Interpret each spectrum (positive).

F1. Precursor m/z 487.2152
strong (>30%): 487.2145 [precursor] 333.0789 [C11H18NaO10+]
medium (5-30%): 335.0945 [C11H20NaO10+]
[M+Na]+ of C21H36O11; a weak lead is C=CC(C)(CCC=C(C)CO)OC1OC(COC2OCC(O)(CO)C2O)C(O)C(O)C1O or something close to it. Class: Fatty Acyls. (p = 0.51). Observed at 251 s.
Ranked candidates for C21H36O11 [M+Na]+: C=CC(C)(CCC=C(C)CO)OC1OC(COC2OCC(O)C(O)C2O)C(O)C(O)C1O: 8% | C=CC(C)(CCC=C(C)CO)OC1OC(COC2OCC(O)(CO)C2O)C(O)C(O)C1O: 5% | other: 87%

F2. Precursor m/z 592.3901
strong (>30%): 89.0602 [C4H9O2+] 133.0860 [C6H13O3+] 177.1121 [C8H17O4+]
medium (5-30%): 592.3904 [precursor] 547.3328 [C24H51O13+ (loss of C2H7N)] 87.0446 [C4H7O2+] 221.1386 [C10H21O5+]
weak (<5%): 131.0704 [C6H11O3+] 175.0963 283.1748 107.0706
Ion C26H58NO13+, likely [M+NH4]+ of C26H54O13; structure open. Class: Organooxygen compounds. (p = 0.77). Observed at 253 s.
Ranked candidates for C26H54O13 [M+NH4]+: CCOCCOCCOCCOCCOCCOCCOCCOCCOCCOCCOCCOCCO: 43% | OCCOCCOCCOCCOCCOCCCCOCCOCCOCCOCCOCCOCCO: 5% | other: 52%

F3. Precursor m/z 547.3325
strong (>30%): 89.0602 [C4H9O2+ (piece *CCOCCO)] 133.0860 [C6H13O3+ (piece *CCOCCOCCO)]
medium (5-30%): 177.1122 [C8H17O4+ (piece *CCOCCOCCOCCO)] 87.0445 [C4H7O2+]
weak (<5%): 131.0702 73.0655 107.0706
[M+H]+ of C24H50O13, probably dodecaethylene glycol, OCCOCCOCCOCCOCCOCCOCCOCCOCCOCCOCCOCCO. Class: Organooxygen compounds. (p = 0.84). Observed at 253 s.
Ranked candidates for C24H50O13 [M+H]+: dodecaethylene glycol, OCCOCCOCCOCCOCCOCCOCCOCCOCCOCCOCCOCCO: 84% | other: 16%

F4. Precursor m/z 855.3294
strong (>30%): 319.1287 [C16H19N2O5+] 301.1183 [C16H17N2O4+]
medium (5-30%): 337.1393 [C16H21N2O6+] 204.0655 [C11H10NO3+] 357.1438 [C19H21N2O5+]
weak (<5%): 325.1184 [C18H17N2O4+] 166.0865 675.2662 259.1065 536.1962
Tentative composition C41H51N4O16+. (p = 0.77). Observed at 255 s.

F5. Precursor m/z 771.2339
strong (>30%): 317.0655 [C16H13O7+]
medium (5-30%): 301.0706 [C16H13O6+] 85.0290 [C4H5O2+] 71.0498 [C4H7O+] 129.0547 [C6H9O3+]
weak (<5%): 147.0652 111.0444
[M+H]+ of C34H42O20; a weak lead is COc1cc(-c2oc3cc(OC4OC(COC5OC(C)C(O)C(O)C5O)C(O)C(O)C4O)cc(O)c3c(=O)c2OC2OC(C)C(O)C(O)C2O)ccc1O or something close to it. (p = 0.52). Observed at 256 s.

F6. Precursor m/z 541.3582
strong (>30%): 171.1379 [C10H19O2+] 125.0963 [C8H13O+] 307.2632 85.0653 [C5H9O+] 343.2839 [C20H39O4+] 123.1170 [C9H15+] 289.2523 [C20H33O+] 295.2634 [C19H35O2+] 361.2944 [C20H41O5+] 169.1222 [C10H17O2+]
medium (5-30%): 109.1016 [C8H13+] 325.2737 135.1170 [C10H15+] 313.2735 [C19H37O3+] 191.1794 [C14H23+] 153.1275 [C10H17O+] 111.0806 [C7H11O+] 81.0704 [C6H9+] 95.0860 [C7H11+] 277.2529 [C19H33O+] 139.1116 [C9H15O+] 107.0859 [C8H11+] 149.1327 [C11H17+] 155.1066 [C9H15O2+] 99.0809 [C6H11O+] 157.1223 [C9H17O2+] 121.1014 [C9H13+] 165.1274 [C11H17O+]
Ion C26H53O11+, likely [M+H]+ of C26H52O11; structure open. (p = 0.81). Observed at 257 s.

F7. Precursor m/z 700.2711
strong (>30%): 506.1923 [C27H28N3O7+] 166.0862 [C9H12NO2+]
medium (5-30%): 341.1128 [C18H17N2O5+] 353.1130 [C19H17N2O5+] 538.2177 [C28H32N3O8+] 325.1185 [C18H17N2O4+] 138.0914 [C8H12NO+] 488.1816 [C27H26N3O6+] 373.1400 [C19H21N2O6+] 204.0657 [C11H10NO3+] 478.1974 [C26H28N3O6+] 465.1891 273.1233 [C15H17N2O3+] 385.1387 [C20H21N2O6+] 460.1849
weak (<5%): 357.1425 278.0656 [C13H12NO6+] 309.1230 247.1422 313.1194 340.1053 297.1237 335.1029 520.2078
Tentative composition C34H42N3O13+. (p = 0.73). Observed at 258 s.

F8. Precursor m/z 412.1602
strong (>30%): 232.0968 [C13H14NO3+] 165.0547 [C9H9O3+] 250.1073 [C13H16NO4+]
medium (5-30%): 204.1020 [C12H14NO2+] 203.0940 [C12H13NO2+•] 119.0494 [C8H7O+] 149.0598 [C9H9O2+] 85.0290 [C4H5O2+] 86.0606 [C4H8NO+] 121.0650 [C8H9O+] 83.0861 [C6H11+] 145.0496 [C6H9O4+] 176.1071 [C11H14NO+] 186.0913 [C12H12NO+] 97.0288 [C5H5O2+] 115.0391 [C5H7O3+] 127.0392 [C6H7O3+] 214.0860 [C13H12NO2+] 73.0290 [C3H5O2+]
weak (<5%): 147.0439 [C9H7O2+] 163.0605 133.0498 84.0449 96.0446 69.0341 137.0598 55.0550 61.0292
Ion C19H26NO9+, likely [M+H]+ of C19H25NO9; structure open. (p = 0.70). Observed at 261 s.

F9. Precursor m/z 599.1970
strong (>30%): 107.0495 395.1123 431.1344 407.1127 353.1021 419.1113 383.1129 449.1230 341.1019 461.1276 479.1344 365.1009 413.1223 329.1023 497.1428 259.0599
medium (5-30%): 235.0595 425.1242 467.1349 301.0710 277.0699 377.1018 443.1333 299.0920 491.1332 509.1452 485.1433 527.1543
Tentatively Phloretin + C-Hex, C-Hex, O=C(CCc1ccc(O)cc1)c1c(O)c(C2OC(CO)C(O)C(O)C2O)c(O)c(C2OC(CO)C(O)C(O)C2O)c1O (C27H34O15, [M+H]+). Observed at 264 s.

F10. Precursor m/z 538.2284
strong (>30%): 137.0597 [C8H9O2+] 311.1276 [C19H19O4+] 175.0754 [C11H11O2+]
medium (5-30%): 323.1278 341.1385 [C20H21O5+] 161.0597 [C10H9O2+] 279.1015 [C18H15O3+] 329.1381 [C19H21O5+] 193.0859 [C11H13O3+] 205.0858 [C12H13O3+] 187.0754 [C12H11O2+] 291.1012 [C19H15O3+] 251.1067 [C17H15O2+]
weak (<5%): 149.0598 [C9H9O2+] 359.1483 85.0291 217.0863 179.0702 199.0757 503.1913
[M+NH4]+ of C26H32O11; a weak lead is COc1cc(C2Oc3c(OC)cc(C=CCO)cc3C2COC2OC(CO)C(O)C(O)C2O)ccc1O or something close to it. (p = 0.51). Observed at 265 s.
Ranked candidates for C26H32O11 [M+NH4]+: Dehydrodiconiferyl alcohol 4-O-beta-D-glucopyranoside, COc1cc(C2Oc3c(OC)cc(C=CCO)cc3C2CO)ccc1OC1OC(CO)C(O)C(O)C1O: 30% | COc1cc(C2Oc3c(OC)cc(C=CCO)cc3C2COC2OC(CO)C(O)C(O)C2O)ccc1O: 5% | COc1cc(C2Oc3c(OC)cc(C=CCOC4OC(CO)C(O)C(O)C4O)cc3C2CO)ccc1O: 5% | other: 60%

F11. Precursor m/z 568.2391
strong (>30%): 167.0703 [C9H11O3+]
medium (5-30%): 341.1383 [C20H21O5+] 175.0754 [C11H11O2+] 191.0704 [C11H11O3+] 359.1490 [C20H23O6+] 179.0703 [C10H11O3+] 371.1491 [C21H23O6+] 187.0754 [C12H11O2+] 353.1385 309.1118 [C19H17O4+] 205.0858 [C12H13O3+] 161.0597 [C10H9O2+]
weak (<5%): 321.1124 199.0751 [C13H11O2+] 281.1176 [C18H17O3+] 193.0860 344.1265 326.1147 145.0495 217.0861 209.0811 223.0970 85.0288 339.1225
[M+NH4]+ of C27H34O12; a weak lead is Scorzonoside, COc1cc(C2Oc3c(OC)cc(C=CCO)cc3C2CO)cc(OC)c1OC1OC(CO)C(O)C(O)C1O or something close to it. Class: 2-arylbenzofuran flavonoids. (p = 0.52). Observed at 267 s.
Ranked candidates for C27H34O12 [M+NH4]+: Scorzonoside, COc1cc(C2Oc3c(OC)cc(C=CCO)cc3C2CO)cc(OC)c1OC1OC(CO)C(O)C(O)C1O: 13% | COc1cc(C2Oc3c(OC)cc(C=CCO)cc3C2COC2OC(CO)C(O)C(O)C2O)cc(OC)c1O: 4% | other: 83%

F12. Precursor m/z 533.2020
strong (>30%): 167.0703 [C9H11O3+] 341.1383 [C20H21O5+] 187.0754 [C12H11O2+]
medium (5-30%): 175.0754 [C11H11O2+] 309.1121 [C19H17O4+] 353.1385 [C21H21O5+] 321.1120 [C20H17O4+] 161.0597 [C10H9O2+] 191.0702 [C11H11O3+] 281.1171 [C18H17O3+] 199.0753 [C13H11O2+] 289.0858 [C19H13O3+]
weak (<5%): 85.0288 [C4H5O2+] 277.0867 293.1175 326.1149 209.0799 249.0910 107.0494 261.0903 189.0908 129.0701 217.0860 177.0545
[M+H-H2O]+ of C27H34O12; a weak lead is COc1cc(C2Oc3c(OC)cc(C=CCO)cc3C2COC2OC(CO)C(O)C(O)C2O)cc(OC)c1O or something close to it. Class: 2-arylbenzofuran flavonoids. (p = 0.51). Observed at 267 s.

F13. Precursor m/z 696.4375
strong (>30%): 89.0602 [C4H9O2+ (piece *CCOCCO)] 133.0860 [C6H13O3+ (piece *CCOCCOCCO)]
medium (5-30%): 177.1120 [C8H17O4+ (piece *CCOCCOCCOCCO)] 87.0446 [C4H7O2+] 131.0703 [C6H11O3+]
weak (<5%): 175.0964 [C8H15O4+] 221.1380 679.4055 73.0655 107.0707
[M+NH4]+ of C30H62O16, probably HO-PEG15-OH, OCCOCCOCCOCCOCCOCCOCCOCCOCCOCCOCCOCCOCCOCCOCCO. Class: Organooxygen compounds. (p = 0.89). Observed at 267 s.
Ranked candidates for C30H62O16 [M+NH4]+: HO-PEG15-OH, OCCOCCOCCOCCOCCOCCOCCOCCOCCOCCOCCOCCOCCOCCOCCO: 89% | other: 11%

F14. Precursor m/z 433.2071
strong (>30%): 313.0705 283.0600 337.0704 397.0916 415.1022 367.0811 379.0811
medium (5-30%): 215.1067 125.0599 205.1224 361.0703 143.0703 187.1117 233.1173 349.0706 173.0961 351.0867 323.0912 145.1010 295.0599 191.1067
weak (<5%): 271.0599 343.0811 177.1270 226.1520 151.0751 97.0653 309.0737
Low-mass fragments fit 145.1010 C11H13+, 143.0703 C7H11O3+, 125.0599 C7H9O2+. Formula: undetermined. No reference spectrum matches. Observed at 267 s.

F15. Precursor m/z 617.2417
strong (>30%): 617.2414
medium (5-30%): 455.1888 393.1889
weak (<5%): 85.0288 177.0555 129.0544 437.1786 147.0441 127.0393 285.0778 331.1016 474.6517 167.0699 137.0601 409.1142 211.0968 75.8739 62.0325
Precursor loses C6H10O5 to 455.1888. Low-mass fragments fit 129.0544 C6H9O3+, 127.0393 C6H7O3+, 85.0288 C4H5O2+. Formula: undetermined. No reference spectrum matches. Observed at 268 s.

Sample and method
Organism: Kerria japonica
Acquired on: Orbitrap Fusion
Preparation in this study: Methanolic extracts of plant tissue analysed on an Orbitrap Fusion mass spectrometer.
Material: leaf
Extract: methanol
Method: Orbitrap Fusion
Dataset: Moroidin producing plant extracts
Tags: moroidin
